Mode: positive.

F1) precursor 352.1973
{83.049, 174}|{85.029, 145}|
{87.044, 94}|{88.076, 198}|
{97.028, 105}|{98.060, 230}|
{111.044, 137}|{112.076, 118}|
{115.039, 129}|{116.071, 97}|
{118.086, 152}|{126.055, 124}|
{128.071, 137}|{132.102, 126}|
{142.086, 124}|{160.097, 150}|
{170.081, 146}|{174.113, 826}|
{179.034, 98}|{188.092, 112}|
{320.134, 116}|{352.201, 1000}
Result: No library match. Candidate ion formulas, none certain: C15H30NO8+ (96% of fragment height). Assuming C15H30NO8+: fragments: 188.092 C8H14NO4+, 179.034 C9H7O4+, 174.113 C8H16NO3+, 170.081 C8H12NO3+, 160.097 C7H14NO3+, 115.039 C5H7O3+, 111.044 C6H7O2+, 97.028 C5H5O2+, 87.044 C4H7O2+, 85.029 C4H5O2+, 83.049 C5H7O+. Retention 1.0 min.

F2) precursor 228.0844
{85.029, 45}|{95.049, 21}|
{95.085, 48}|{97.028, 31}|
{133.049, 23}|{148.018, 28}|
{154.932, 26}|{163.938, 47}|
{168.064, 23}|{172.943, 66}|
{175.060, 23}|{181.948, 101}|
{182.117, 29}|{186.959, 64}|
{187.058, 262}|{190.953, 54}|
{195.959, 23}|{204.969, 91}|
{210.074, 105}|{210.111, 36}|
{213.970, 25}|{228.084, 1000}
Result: Likely formula C8H15NO5 ([M+Na]+, ion C8H15NNaO5+). Retention 0.8 min.

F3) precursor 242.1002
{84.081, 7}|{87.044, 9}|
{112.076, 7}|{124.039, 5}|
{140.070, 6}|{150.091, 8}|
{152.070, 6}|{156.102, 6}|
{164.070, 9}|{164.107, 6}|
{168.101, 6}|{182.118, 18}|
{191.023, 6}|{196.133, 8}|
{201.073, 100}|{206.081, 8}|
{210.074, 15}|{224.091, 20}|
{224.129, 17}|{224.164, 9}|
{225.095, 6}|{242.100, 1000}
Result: Ion formula probably C9H17NNaO5+. Retention 1.3 min.
Assigned peaks: m/z 84.081 C5H10N+ | m/z 87.044 C4H7O2+ | m/z 112.076 C6H10NO+ | m/z 124.039 C6H6NO2+ | m/z 140.070 C7H10NO2+ | m/z 150.091 C9H12NO+ (loss of H5NaO4) | m/z 152.070 C8H10NO2+ (loss of CH7NaO3) | m/z 156.102 C8H14NO2+ (loss of CH3NaO3) | m/z 164.070 C9H10NO2+ (loss of H7NaO3) | m/z 168.101 C9H14NO2+ (loss of H3NaO3) | m/z 201.073 C7H14NaO5+ (loss of C2H3N) | m/z 210.074 C8H13NNaO4+ (loss of CH4O) | m/z 242.100 C9H17NNaO5+ (precursor)

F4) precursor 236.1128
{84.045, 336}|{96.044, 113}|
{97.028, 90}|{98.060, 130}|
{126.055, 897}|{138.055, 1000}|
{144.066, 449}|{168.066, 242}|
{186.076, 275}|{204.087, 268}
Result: [M+H]+ of C9H17NO6; probably Methyl 2-acetamido-2-deoxy-glucopyranoside, COC1OC(CO)C(O)C(O)C1NC(C)=O or a near isomer. Retention 0.9 min.
Assigned peaks: m/z 84.045 C4H6NO+ | m/z 96.044 C5H6NO+ | m/z 97.028 C5H5O2+ | m/z 98.060 C5H8NO+ | m/z 126.055 C6H8NO2+ | m/z 138.055 C7H8NO2+ (loss of C2H10O4) | m/z 144.066 C6H10NO3+ (loss of C3H8O3) | m/z 168.066 C8H10NO3+ (loss of CH8O3) | m/z 186.076 C8H12NO4+ (loss of CH6O2) | m/z 204.087 C8H14NO5+ (loss of CH4O)

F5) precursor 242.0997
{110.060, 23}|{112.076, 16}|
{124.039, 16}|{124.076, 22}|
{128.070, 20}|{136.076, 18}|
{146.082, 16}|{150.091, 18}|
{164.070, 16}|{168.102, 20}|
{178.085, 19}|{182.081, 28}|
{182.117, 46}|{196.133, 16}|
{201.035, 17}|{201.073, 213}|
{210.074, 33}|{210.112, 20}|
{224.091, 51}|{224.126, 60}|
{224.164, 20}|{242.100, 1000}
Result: Ion formula probably C9H17NNaO5+. Retention 1.2 min.
Assigned peaks: m/z 110.060 C6H8NO+ | m/z 112.076 C6H10NO+ | m/z 124.039 C6H6NO2+ | m/z 124.076 C7H10NO+ | m/z 128.070 C6H10NO2+ | m/z 136.076 C8H10NO+ | m/z 146.082 C6H12NO3+ (loss of C3H5NaO2) | m/z 150.091 C9H12NO+ (loss of H5NaO4) | m/z 164.070 C9H10NO2+ (loss of H7NaO3) | m/z 168.102 C9H14NO2+ (loss of H3NaO3) | m/z 182.081 C9H12NO3+ (loss of H5NaO2) | m/z 201.073 C7H14NaO5+ (loss of C2H3N) | m/z 210.074 C8H13NNaO4+ (loss of CH4O) | m/z 242.100 C9H17NNaO5+ (precursor)

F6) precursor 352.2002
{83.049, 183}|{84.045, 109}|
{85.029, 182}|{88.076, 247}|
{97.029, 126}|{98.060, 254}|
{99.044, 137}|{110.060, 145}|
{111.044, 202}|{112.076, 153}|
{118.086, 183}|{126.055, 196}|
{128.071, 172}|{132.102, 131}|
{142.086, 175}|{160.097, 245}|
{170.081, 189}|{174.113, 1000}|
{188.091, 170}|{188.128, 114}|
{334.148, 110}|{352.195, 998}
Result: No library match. No formula scored well. Small ions: 174.113 C8H16NO3+, 160.097 C7H14NO3+, 142.086 C7H12NO2+, 132.102 C6H14NO2+, 128.071 C6H10NO2+, 126.055 C6H8NO2+, 118.086 C5H12NO2+, 112.076 C6H10NO+, 111.044 C6H7O2+, 110.060 C6H8NO+, 99.044 C5H7O2+, 98.060 C5H8NO+, 97.029 C5H5O2+, 88.076 C4H10NO+, 85.029 C4H5O2+, 84.045 C4H6NO+, 83.049 C5H7O+. Retention 1.1 min.

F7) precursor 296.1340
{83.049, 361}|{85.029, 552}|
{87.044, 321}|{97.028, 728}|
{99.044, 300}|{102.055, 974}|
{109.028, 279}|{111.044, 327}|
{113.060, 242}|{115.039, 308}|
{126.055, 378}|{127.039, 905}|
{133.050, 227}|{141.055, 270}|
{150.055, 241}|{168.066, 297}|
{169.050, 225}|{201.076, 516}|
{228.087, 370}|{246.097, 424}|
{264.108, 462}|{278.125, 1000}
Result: Ion formula probably C11H22NO8+. Retention 0.9 min.
Assigned peaks: m/z 83.049 C5H7O+ | m/z 85.029 C4H5O2+ | m/z 87.044 C4H7O2+ | m/z 97.028 C5H5O2+ | m/z 99.044 C5H7O2+ | m/z 102.055 C4H8NO2+ | m/z 109.028 C6H5O2+ | m/z 111.044 C6H7O2+ | m/z 113.060 C6H9O2+ | m/z 115.039 C5H7O3+ | m/z 126.055 C6H8NO2+ | m/z 127.039 C6H7O3+ | m/z 133.050 C5H9O4+ | m/z 141.055 C7H9O3+ | m/z 150.055 C8H8NO2+ | m/z 168.066 C8H10NO3+ | m/z 169.050 C8H9O4+ | m/z 201.076 C9H13O5+ (loss of C2H9NO3) | m/z 228.087 C10H14NO5+ (loss of CH8O3) | m/z 246.097 C10H16NO6+ (loss of CH6O2) | m/z 264.108 C10H18NO7+ (loss of CH4O)

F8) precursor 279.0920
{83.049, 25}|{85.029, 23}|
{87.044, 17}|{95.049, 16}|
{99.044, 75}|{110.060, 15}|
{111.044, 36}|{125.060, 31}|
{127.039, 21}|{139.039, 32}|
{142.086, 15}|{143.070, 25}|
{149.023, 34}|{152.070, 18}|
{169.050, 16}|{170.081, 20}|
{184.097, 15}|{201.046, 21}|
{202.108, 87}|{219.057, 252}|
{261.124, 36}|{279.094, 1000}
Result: Ion formula probably C18H16OP+. Retention 1.3 min.

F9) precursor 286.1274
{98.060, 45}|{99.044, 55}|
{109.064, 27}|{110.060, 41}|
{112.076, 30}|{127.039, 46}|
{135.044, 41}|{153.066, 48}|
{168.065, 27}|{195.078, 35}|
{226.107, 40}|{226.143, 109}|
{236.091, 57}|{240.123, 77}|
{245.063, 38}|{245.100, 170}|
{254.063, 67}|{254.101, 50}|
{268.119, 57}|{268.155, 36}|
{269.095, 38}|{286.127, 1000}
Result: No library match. No formula scored well. Neutral losses: CH4O to 254.101, CH2O2 to 240.123, C2H4O2 to 226.107. Small ions: 153.066 C7H9N2O2+, 127.039 C6H7O3+, 112.076 C6H10NO+, 110.060 C6H8NO+, 109.064 C7H9O+, 99.044 C5H7O2+, 98.060 C5H8NO+. Retention 1.1 min.

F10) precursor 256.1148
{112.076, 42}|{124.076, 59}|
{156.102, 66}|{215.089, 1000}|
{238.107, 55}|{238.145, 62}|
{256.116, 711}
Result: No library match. Candidate ion formulas, none certain: C10H19NNaO5+ (68% of fragment height). Small ions: 156.102 C8H14NO2+. Retention 1.2 min.

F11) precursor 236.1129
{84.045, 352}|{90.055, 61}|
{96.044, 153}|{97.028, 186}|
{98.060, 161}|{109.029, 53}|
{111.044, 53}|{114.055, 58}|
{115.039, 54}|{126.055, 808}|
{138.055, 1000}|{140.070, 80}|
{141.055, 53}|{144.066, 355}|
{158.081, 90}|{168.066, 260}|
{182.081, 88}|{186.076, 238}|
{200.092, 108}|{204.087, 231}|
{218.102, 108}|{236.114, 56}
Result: [M+H]+ of C9H17NO6; probably Methyl 2-acetamido-2-deoxy-glucopyranoside, COC1OC(CO)C(O)C(O)C1NC(C)=O or a near isomer. Likely class: Organooxygen compounds. Retention 0.8 min.
Assigned peaks: m/z 84.045 C4H6NO+ | m/z 90.055 C3H8NO2+ | m/z 96.044 C5H6NO+ | m/z 97.028 C5H5O2+ | m/z 98.060 C5H8NO+ | m/z 109.029 C6H5O2+ | m/z 111.044 C6H7O2+ | m/z 114.055 C5H8NO2+ | m/z 115.039 C5H7O3+ | m/z 126.055 C6H8NO2+ | m/z 138.055 C7H8NO2+ (loss of C2H10O4) | m/z 140.070 C7H10NO2+ (loss of C2H8O4) | m/z 141.055 C7H9O3+ (loss of C2H9NO3) | m/z 144.066 C6H10NO3+ (loss of C3H8O3) | m/z 158.081 C7H12NO3+ (loss of C2H6O3) | m/z 168.066 C8H10NO3+ (loss of CH8O3) | m/z 182.081 C9H12NO3+ (loss of 3 H2O) | m/z 186.076 C8H12NO4+ (loss of CH6O2) | m/z 200.092 C9H14NO4+ (loss of 2 H2O) | m/z 204.087 C8H14NO5+ (loss of CH4O) | m/z 218.102 C9H16NO5+ (loss of H2O) | m/z 236.114 C9H18NO6+ (precursor)

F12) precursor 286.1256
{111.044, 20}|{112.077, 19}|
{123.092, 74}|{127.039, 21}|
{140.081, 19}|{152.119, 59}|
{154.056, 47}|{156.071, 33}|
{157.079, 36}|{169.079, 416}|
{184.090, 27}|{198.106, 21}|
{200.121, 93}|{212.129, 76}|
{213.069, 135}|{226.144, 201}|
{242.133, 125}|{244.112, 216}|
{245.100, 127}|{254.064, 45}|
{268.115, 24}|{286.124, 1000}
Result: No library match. No formula scored well. Retention 1.3 min.

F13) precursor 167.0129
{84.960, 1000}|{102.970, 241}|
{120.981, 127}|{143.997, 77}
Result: Likely inorganic or metal-containing ion. Retention 0.8 min.

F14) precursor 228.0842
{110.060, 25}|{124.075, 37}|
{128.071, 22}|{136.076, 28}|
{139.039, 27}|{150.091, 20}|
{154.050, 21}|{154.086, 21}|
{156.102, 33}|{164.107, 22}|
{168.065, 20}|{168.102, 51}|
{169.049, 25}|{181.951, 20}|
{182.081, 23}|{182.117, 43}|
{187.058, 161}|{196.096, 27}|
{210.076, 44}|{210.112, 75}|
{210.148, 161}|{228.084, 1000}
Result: Composition C8H15NNaO5+; not identified further. This ion alone may not settle the call. Retention 1.0 min.
Assigned peaks: m/z 110.060 C6H8NO+ | m/z 124.075 C7H10NO+ | m/z 128.071 C6H10NO2+ | m/z 136.076 C8H10NO+ (loss of H5NaO4) | m/z 139.039 C7H7O3+ (loss of CH8NNaO2) | m/z 154.050 C7H8NO3+ (loss of CH7NaO2) | m/z 154.086 C8H12NO2+ (loss of H3NaO3) | m/z 168.065 C8H10NO3+ (loss of H5NaO2) | m/z 169.049 C8H9O4+ (loss of H6NNaO) | m/z 187.058 C6H12NaO5+ (loss of C2H3N) | m/z 228.084 C8H15NNaO5+ (precursor)

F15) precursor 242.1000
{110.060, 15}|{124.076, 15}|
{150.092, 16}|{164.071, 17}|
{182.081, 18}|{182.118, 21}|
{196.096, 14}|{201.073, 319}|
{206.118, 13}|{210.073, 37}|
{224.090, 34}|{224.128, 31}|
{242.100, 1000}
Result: Ion formula probably C9H17NNaO5+. Retention 1.1 min.
Assigned peaks: m/z 110.060 C6H8NO+ | m/z 124.076 C7H10NO+ | m/z 150.092 C9H12NO+ (loss of H5NaO4) | m/z 164.071 C9H10NO2+ (loss of H7NaO3) | m/z 182.081 C9H12NO3+ (loss of H5NaO2) | m/z 201.073 C7H14NaO5+ (loss of C2H3N) | m/z 210.073 C8H13NNaO4+ (loss of CH4O) | m/z 224.090 C9H15NNaO4+ (loss of H2O) | m/z 242.100 C9H17NNaO5+ (precursor)

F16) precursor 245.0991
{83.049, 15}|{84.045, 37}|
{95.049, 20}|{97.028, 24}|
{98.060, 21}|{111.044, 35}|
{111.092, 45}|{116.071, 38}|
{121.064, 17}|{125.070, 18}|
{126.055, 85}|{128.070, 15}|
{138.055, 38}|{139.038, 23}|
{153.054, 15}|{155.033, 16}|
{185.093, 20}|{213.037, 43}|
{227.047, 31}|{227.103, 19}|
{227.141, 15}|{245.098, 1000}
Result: Ion formula probably C9H18NaO6+. A better scan would help confirm this. Retention 0.9 min.

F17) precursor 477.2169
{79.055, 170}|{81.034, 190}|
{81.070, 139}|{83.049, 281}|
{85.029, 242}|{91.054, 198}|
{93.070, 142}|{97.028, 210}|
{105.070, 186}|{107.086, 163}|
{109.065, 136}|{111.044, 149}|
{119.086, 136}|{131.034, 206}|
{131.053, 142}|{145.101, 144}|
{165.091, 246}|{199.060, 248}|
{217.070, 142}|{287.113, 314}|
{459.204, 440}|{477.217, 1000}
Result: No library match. Candidate ion formulas, none certain: C22H39O7P2+ (96% of fragment height); C23H33N4O5S+ (100% of fragment height). If right, neutral C22H38O7P2, [M+H]+. Assuming C22H39O7P2+: fragments: 459.204 C22H37O6P2+, 165.091 C10H13O2+, 145.101 C11H13+, 131.034 C5H7O4+, 119.086 C9H11+, 111.044 C6H7O2+, 109.065 C7H9O+, 107.086 C8H11+, 105.070 C8H9+, 97.028 C5H5O2+, 93.070 C7H9+, 91.054 C7H7+, 85.029 C4H5O2+, 83.049 C5H7O+, 81.070 C6H9+, 81.034 C5H5O+, 79.055 C6H7+. Retention 1.0 min.

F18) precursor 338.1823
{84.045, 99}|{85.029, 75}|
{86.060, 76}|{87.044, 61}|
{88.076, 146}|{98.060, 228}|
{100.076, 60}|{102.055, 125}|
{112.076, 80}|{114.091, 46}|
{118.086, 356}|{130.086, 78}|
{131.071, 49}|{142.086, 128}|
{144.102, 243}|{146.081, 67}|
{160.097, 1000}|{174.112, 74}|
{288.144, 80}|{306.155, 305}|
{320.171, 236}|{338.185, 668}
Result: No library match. Candidate ion formulas, none certain: C14H28NO8+ (100% of fragment height). Assuming C14H28NO8+: main product ions: 320.171 C14H26NO7+, 306.155 C13H24NO7+, 288.144 C13H22NO6+, 174.112 C8H16NO3+, 160.097 C7H14NO3+, 146.081 C6H12NO3+, 144.102 C7H14NO2+, 142.086 C7H12NO2+, 131.071 C6H11O3+, 130.086 C6H12NO2+, 118.086 C5H12NO2+, 114.091 C6H12NO+, 112.076 C6H10NO+, 102.055 C4H8NO2+, 100.076 C5H10NO+, 98.060 C5H8NO+, 88.076 C4H10NO+, 87.044 C4H7O2+, 86.060 C4H8NO+, 85.029 C4H5O2+, 84.045 C4H6NO+. Neutral losses: H2O to 320.171. Retention 1.2 min.

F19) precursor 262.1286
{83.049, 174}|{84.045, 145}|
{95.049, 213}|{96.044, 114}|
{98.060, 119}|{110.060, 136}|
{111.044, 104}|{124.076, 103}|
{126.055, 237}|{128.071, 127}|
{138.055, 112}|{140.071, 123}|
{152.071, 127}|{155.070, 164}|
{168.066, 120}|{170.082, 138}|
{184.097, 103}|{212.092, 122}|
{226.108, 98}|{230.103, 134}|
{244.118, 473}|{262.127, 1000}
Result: Composition C11H20NO6+; not identified further. A better scan would help confirm this. Retention 0.9 min.
Assigned peaks: m/z 83.049 C5H7O+ | m/z 84.045 C4H6NO+ | m/z 95.049 C6H7O+ | m/z 96.044 C5H6NO+ | m/z 98.060 C5H8NO+ | m/z 110.060 C6H8NO+ | m/z 111.044 C6H7O2+ | m/z 124.076 C7H10NO+ | m/z 126.055 C6H8NO2+ | m/z 128.071 C6H10NO2+ | m/z 138.055 C7H8NO2+ | m/z 140.071 C7H10NO2+ | m/z 152.071 C8H10NO2+ | m/z 155.070 C8H11O3+ | m/z 168.066 C8H10NO3+ (loss of C3H10O3) | m/z 170.082 C8H12NO3+ (loss of C3H8O3) | m/z 184.097 C9H14NO3+ (loss of C2H6O3) | m/z 212.092 C10H14NO4+ (loss of CH6O2) | m/z 226.108 C11H16NO4+ (loss of 2 H2O) | m/z 230.103 C10H16NO5+ (loss of CH4O) | m/z 244.118 C11H18NO5+ (loss of H2O) | m/z 262.127 C11H20NO6+ (precursor)

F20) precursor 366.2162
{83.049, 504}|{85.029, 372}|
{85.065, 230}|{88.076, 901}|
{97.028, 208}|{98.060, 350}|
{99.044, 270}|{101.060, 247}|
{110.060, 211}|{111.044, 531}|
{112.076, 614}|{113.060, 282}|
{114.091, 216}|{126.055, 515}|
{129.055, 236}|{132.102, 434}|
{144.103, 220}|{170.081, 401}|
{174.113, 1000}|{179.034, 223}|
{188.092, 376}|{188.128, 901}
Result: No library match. No formula scored well. Small ions: 174.113 C8H16NO3+, 144.103 C7H14NO2+, 132.102 C6H14NO2+, 129.055 C6H9O3+, 126.055 C6H8NO2+, 114.091 C6H12NO+, 113.060 C6H9O2+, 112.076 C6H10NO+, 111.044 C6H7O2+, 110.060 C6H8NO+, 101.060 C5H9O2+, 99.044 C5H7O2+, 98.060 C5H8NO+, 97.028 C5H5O2+, 88.076 C4H10NO+, 85.065 C5H9O+, 85.029 C4H5O2+, 83.049 C5H7O+. Retention 1.3 min.

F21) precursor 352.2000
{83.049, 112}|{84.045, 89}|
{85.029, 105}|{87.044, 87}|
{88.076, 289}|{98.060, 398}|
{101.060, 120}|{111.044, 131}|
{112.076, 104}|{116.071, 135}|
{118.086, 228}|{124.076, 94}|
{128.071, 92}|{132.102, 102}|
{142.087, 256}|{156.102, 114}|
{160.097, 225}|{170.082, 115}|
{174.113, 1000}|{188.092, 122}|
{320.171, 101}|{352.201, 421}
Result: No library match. No formula scored well. Small ions: 174.113 C8H16NO3+, 160.097 C7H14NO3+, 156.102 C8H14NO2+, 142.087 C7H12NO2+, 132.102 C6H14NO2+, 128.071 C6H10NO2+, 124.076 C7H10NO+, 118.086 C5H12NO2+, 116.071 C5H10NO2+, 112.076 C6H10NO+, 111.044 C6H7O2+, 101.060 C5H9O2+, 98.060 C5H8NO+, 88.076 C4H10NO+, 87.044 C4H7O2+, 85.029 C4H5O2+, 84.045 C4H6NO+, 83.049 C5H7O+. Retention 1.3 min.

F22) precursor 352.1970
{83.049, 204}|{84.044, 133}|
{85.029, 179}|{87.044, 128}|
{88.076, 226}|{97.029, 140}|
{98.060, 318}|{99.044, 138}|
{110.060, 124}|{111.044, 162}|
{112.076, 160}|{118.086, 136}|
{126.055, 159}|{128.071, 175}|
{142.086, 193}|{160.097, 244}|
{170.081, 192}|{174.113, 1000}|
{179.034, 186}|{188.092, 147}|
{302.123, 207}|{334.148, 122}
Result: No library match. Candidate ion formulas, none certain: C15H30NO8+ (95% of fragment height). Assuming C15H30NO8+: assigned ions: 188.092 C8H14NO4+, 179.034 C9H7O4+, 174.113 C8H16NO3+, 170.081 C8H12NO3+, 160.097 C7H14NO3+, 111.044 C6H7O2+, 99.044 C5H7O2+, 97.029 C5H5O2+, 87.044 C4H7O2+, 85.029 C4H5O2+, 83.049 C5H7O+. Retention 1.1 min.

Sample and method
Source given for the study: environmental samples
Mass spectrometer: Q Exactive
Extract: solid phase extraction (PPL), methanol
Method: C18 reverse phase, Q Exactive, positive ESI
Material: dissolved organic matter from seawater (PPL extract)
Study: Lab ETNP 2017 and 2018
